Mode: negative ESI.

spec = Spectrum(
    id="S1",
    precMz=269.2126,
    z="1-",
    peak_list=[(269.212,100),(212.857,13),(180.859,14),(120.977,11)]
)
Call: Ion formula probably C16H29O3-. Elutes at 485 s. Energy setting: 77.

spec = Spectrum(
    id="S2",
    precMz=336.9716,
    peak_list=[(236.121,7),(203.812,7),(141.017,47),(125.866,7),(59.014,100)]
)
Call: Reads as salt cluster ion (C8H12O8NaK2-). This scan alone may not settle the call. Elutes at 485 s. Energy setting: 77.

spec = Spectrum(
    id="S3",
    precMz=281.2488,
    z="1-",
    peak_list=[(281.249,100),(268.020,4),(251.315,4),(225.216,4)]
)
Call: Composition C18H33O2-; not identified further. Elutes at 487 s. Energy setting: 77.

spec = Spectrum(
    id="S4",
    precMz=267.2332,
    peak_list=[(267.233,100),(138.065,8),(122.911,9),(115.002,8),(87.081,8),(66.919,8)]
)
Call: Ion formula probably C17H31O2-. Elutes at 488 s. Energy setting: 77.

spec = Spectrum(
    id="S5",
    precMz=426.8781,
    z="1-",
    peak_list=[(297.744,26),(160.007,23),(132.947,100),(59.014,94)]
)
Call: Ion formula probably C16H6BrCl2O5-. This scan alone may not settle the call. Elutes at 488 s. Energy setting: 77.

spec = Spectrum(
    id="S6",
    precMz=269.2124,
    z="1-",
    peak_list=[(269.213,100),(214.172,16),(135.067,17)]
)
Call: Ion formula probably C16H29O3-. This scan alone may not settle the call. Elutes at 488 s. Energy setting: 77.

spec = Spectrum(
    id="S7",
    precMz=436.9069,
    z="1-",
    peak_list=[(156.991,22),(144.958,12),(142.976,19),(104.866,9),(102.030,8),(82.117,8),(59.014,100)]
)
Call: Reads as salt cluster ion (C5H7O14PNa5-). Elutes at 489 s. Energy setting: 77.

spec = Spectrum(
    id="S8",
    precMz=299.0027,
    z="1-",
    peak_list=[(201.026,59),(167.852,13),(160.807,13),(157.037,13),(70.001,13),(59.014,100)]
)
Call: Precursor loses H3PO4 to 201.026. Elutes at 489 s. Energy setting: 77.

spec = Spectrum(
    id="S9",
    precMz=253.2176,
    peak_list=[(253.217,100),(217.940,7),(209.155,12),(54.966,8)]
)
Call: C16H29O2-; most likely C16H30O2 as [M-H]-. No structure assigned. Elutes at 489 s. Energy setting: 77.

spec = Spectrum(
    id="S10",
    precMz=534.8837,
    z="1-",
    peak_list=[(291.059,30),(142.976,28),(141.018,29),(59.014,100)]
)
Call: Reads as salt cluster ion (C5H10O18P2Na5-). Elutes at 489 s. Energy setting: 77.

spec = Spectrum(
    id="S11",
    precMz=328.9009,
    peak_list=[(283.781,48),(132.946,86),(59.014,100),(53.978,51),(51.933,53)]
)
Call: Likely inorganic or metal-containing ion. Elutes at 491 s. Energy setting: 77.

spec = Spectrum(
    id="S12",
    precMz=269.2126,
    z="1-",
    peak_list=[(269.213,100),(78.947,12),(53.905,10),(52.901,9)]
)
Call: Ion formula probably C16H29O3-. Elutes at 492 s. Energy setting: 77.

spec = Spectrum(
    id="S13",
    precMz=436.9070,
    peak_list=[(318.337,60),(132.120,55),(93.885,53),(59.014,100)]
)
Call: Reads as salt cluster ion (C5H7O14PNa5-). This scan alone may not settle the call. Elutes at 492 s. Energy setting: 77.

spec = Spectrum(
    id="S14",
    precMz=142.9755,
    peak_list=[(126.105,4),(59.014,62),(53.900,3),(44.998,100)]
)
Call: Reads as salt cluster ion (C3H4O4K-). This scan alone may not settle the call. Elutes at 492 s. Energy setting: 77.

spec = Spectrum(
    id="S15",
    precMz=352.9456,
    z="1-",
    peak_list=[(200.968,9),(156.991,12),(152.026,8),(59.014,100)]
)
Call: Ion formula probably C9H5O13S-. This scan alone may not settle the call. Elutes at 493 s. Energy setting: 77.

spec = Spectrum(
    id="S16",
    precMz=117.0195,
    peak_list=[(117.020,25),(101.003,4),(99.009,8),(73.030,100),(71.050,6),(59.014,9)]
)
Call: [M-H]- of C4H6O4, probably Succinic acid, O=C(O)CCC(=O)O. Elutes at 494 s. Energy setting: 77.
Structure candidates for C4H6O4 [M-H]-, most likely first: Succinic acid, O=C(O)CCC(=O)O 78%; something else 22%
Assigned peaks: 117.020 = C4H5O4- precursor; 99.009 = C4H3O3- (H2O lost); 73.030 = C3H5O2- (CO2 lost); 59.014 = C2H3O2- acetate or sugar cross-ring ion

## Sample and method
Organism or sample type: Escherichia coli
Acquired on: Thermo Orbitrap Exploris 240
Preparation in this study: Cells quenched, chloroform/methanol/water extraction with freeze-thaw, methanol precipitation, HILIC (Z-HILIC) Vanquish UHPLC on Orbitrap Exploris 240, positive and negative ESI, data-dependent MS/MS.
Dose: 4x MIC
Time: 4 h
Strain: clinical isolate
Material: bacterial cell pellet
Study: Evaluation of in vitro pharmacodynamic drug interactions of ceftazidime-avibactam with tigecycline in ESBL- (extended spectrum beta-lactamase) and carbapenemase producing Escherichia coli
